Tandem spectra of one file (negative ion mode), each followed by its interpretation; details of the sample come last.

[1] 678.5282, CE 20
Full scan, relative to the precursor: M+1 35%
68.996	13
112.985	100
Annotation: A weak lead: Cer 36:1;O2, C36H71NO3, [M+CF3COO]-. Another ion of the same compound would help confirm this. RT 11.3 min.
Assigned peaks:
- 68.996 CF3-
- 112.985 C2F3O2-

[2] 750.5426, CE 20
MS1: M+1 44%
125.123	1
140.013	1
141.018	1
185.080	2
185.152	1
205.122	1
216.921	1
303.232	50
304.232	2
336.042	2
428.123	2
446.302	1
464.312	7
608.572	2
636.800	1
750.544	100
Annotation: Likely the lipid PE O-38:5 (C43H78NO7P, [M-H]-). RT 11.3 min.
Assigned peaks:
- 303.232 C20H31O2-
- 464.312 C23H47NO6P-
- 750.544 precursor

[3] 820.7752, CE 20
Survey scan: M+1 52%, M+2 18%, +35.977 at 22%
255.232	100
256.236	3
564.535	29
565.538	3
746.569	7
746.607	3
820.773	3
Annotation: Ion formula probably C52H102NO5-. Likely class: Fatty Acyls. RT 11.3 min.
Assigned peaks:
- 255.232 C16H31O2-
- 564.535 C36H70NO3-
- 820.773 precursor

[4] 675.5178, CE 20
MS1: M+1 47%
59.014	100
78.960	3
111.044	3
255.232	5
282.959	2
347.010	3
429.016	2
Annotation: Ion formula probably C41H71O7-. RT 11.4 min.
Assigned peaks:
- 59.014 C2H3O2-
- 255.232 C16H31O2-

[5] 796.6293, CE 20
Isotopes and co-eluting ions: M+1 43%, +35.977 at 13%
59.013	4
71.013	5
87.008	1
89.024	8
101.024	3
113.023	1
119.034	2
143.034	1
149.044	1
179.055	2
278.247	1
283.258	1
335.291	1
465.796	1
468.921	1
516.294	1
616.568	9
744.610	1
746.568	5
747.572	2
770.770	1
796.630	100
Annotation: Ion formula probably C46H86NO9-. RT 11.4 min.
Assigned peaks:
- 59.013 C2H3O2-
- 71.013 C3H3O2-
- 87.008 C3H3O3-
- 89.024 C3H5O3-
- 101.024 C4H5O3-
- 119.034 C4H7O4-
- 143.034 C6H7O4-
- 179.055 C6H11O6-
- 616.568 C40H74NO3-
- 746.568 C45H78O8-•
- 796.630 precursor

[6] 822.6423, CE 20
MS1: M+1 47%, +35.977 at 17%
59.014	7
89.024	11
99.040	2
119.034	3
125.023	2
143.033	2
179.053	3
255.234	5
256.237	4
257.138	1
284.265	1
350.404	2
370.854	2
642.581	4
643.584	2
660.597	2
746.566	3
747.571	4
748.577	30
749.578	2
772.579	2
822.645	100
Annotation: Neutral losses: C6H12O6 to 642.581. By mass alone: 89.024 C3H5O3-, 59.014 C2H3O2-. Possible markers: 89.024 (lactate). RT 11.4 min.

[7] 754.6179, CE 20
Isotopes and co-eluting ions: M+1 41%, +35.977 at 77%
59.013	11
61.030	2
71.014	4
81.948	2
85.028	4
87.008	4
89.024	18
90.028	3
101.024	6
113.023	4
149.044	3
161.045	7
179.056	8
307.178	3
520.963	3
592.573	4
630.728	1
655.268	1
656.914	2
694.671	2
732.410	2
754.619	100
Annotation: Likely formula C44H85NO8 ([M-H]-, ion C44H84NO8-). RT 11.5 min.
Assigned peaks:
- 59.013 C2H3O2-
- 61.030 C2H5O2-
- 71.014 C3H3O2-
- 87.008 C3H3O3-
- 89.024 C3H5O3-
- 101.024 C4H5O3-
- 113.023 C5H5O3-
- 161.045 C6H9O5-
- 179.056 C6H11O6-
- 307.178 C17H25NO4-•
- 754.619 precursor

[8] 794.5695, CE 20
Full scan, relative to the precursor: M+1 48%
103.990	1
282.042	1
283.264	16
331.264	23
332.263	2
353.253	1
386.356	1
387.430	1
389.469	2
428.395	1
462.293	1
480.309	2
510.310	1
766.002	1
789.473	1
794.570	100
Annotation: A weak lead: PE 40:4, C45H82NO8P, [M-H]-. RT 11.5 min.
Assigned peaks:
- 283.264 C18H35O2-
- 331.264 C22H35O2-
- 480.309 C23H47NO7P-
- 794.570 precursor

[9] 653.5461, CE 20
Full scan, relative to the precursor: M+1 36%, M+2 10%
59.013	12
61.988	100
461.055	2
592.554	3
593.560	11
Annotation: Ranked ion formulas (unconfirmed): C38H73N2O6- (score 0.61, explains 66%). By mass alone: 59.013 C2H3O2-. RT 11.5 min.

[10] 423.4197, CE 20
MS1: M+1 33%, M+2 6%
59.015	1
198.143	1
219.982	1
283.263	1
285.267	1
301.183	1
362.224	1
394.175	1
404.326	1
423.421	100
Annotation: Ion formula probably C28H55O2-. RT 11.6 min.

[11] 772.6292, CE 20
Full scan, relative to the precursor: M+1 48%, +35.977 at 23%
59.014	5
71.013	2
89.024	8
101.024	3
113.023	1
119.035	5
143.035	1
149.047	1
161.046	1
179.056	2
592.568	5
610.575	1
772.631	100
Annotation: Likely the lipid HexCer 38:0;O3 (C44H87NO9, [M-H]-). RT 11.6 min.
Assigned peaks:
- 59.014 C2H3O2-
- 71.013 C3H3O2-
- 89.024 C3H5O3-
- 101.024 C4H5O3-
- 119.035 C4H7O4-
- 143.035 C6H7O4-
- 149.047 C8H7NO2-•
- 161.046 C6H9O5-
- 179.056 C6H11O6-
- 592.568 C38H74NO3-
- 610.575 C38H76NO4-
- 772.631 precursor

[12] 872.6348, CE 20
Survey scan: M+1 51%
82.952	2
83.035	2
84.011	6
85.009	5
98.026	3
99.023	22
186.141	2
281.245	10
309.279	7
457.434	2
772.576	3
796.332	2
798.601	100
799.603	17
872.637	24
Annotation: Likely the lipid PC 38:2 (C46H88NO8P, [M+CH3COO]-). RT 11.6 min.
Assigned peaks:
- 309.279 C20H37O2-
- 798.601 C45H85NO8P- (loss of C3H6O2)
- 872.637 precursor

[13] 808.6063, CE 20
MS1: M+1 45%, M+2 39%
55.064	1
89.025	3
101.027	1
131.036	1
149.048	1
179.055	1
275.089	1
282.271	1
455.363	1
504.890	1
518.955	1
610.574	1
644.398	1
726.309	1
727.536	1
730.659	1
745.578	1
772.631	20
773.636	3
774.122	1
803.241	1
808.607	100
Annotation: Likely the lipid HexCer 38:0;O3 (C44H87NO9, [M+Cl]-). Another ion of the same compound would help confirm this. RT 11.6 min.
Assigned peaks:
- 179.055 C6H11O6-
- 275.089 C9H20ClO7-
- 772.631 C44H86NO9- (loss of HCl)
- 808.607 precursor

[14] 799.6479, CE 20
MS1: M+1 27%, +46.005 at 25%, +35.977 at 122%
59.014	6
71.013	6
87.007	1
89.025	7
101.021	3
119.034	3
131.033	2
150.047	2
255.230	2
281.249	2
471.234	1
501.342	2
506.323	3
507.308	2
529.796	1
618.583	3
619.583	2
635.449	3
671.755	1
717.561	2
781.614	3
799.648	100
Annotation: The ion is C46H88NO9-. The selected precursor is its M+1 isotope peak. RT 11.6 min.

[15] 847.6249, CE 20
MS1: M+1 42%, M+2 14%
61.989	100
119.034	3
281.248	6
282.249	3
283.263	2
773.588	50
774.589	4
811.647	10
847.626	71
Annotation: Ion formula probably C46H89NO10P-. The selected precursor is its M+1 isotope peak. RT 11.6 min.

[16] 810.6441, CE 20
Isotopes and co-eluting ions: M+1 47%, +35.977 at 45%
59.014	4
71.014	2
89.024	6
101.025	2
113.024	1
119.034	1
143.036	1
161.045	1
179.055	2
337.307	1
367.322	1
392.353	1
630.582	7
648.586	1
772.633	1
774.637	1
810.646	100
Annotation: Ion formula probably C47H88NO9-. RT 11.6 min.
Assigned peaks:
- 59.014 C2H3O2-
- 71.014 C3H3O2-
- 89.024 C3H5O3-
- 101.025 C4H5O3-
- 113.024 C5H5O3-
- 119.034 C4H7O4-
- 161.045 C6H9O5-
- 367.322 C23H43O3-
- 392.353 C25H46NO2-
- 630.582 C41H76NO3-
- 810.646 precursor

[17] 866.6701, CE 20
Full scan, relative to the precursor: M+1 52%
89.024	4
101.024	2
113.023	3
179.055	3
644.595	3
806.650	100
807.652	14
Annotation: Likely the lipid HexCer 42:3;O2 (C48H89NO8, [M+CH3COO]-). RT 11.6 min.
Assigned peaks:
- 89.024 C3H5O3-
- 806.650 C48H88NO8- (loss of C2H4O2)

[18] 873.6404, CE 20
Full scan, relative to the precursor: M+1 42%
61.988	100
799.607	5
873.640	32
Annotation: The ion is C48H91NO10P-. Likely class: Glycerophospholipids. The selected precursor is its M+1 isotope peak. RT 11.6 min.

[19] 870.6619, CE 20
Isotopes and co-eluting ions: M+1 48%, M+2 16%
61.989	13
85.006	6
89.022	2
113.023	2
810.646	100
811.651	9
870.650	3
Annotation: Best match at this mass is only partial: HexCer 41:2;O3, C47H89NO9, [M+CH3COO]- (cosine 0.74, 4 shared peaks). RT 11.7 min.

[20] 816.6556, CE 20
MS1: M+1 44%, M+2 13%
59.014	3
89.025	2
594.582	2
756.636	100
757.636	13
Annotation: Likely formula C44H87NO8 ([M+CH3COO]-, ion C46H90NO10-). Likely class: Sphingolipids. RT 11.7 min.
Assigned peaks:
- 756.636 C44H86NO8- (loss of C2H4O2)

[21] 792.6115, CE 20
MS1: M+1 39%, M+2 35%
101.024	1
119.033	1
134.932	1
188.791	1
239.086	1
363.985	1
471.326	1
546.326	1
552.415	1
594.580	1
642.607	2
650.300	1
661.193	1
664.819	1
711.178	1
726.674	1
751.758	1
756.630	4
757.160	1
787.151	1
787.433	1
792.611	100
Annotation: Ion formula probably C44H87ClNO8-. Another ion of the same compound would help confirm this. RT 11.7 min.

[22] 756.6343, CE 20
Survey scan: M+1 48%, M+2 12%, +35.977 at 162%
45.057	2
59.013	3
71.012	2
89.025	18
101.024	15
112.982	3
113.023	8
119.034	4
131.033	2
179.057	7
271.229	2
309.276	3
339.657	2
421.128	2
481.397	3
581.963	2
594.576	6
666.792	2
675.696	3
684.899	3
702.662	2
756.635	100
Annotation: Likely formula C44H87NO8 ([M-H]-, ion C44H86NO8-). RT 11.7 min.

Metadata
Source given for the study: Mesocricetus auratus
MS platform: Agilent 6545 QTOF
Sample: material: Brain; chromatography: Reversed phase; Agilent InfinityLab Poroshell 120 EC-C18 (100 x 3mm,2.7um)
Title: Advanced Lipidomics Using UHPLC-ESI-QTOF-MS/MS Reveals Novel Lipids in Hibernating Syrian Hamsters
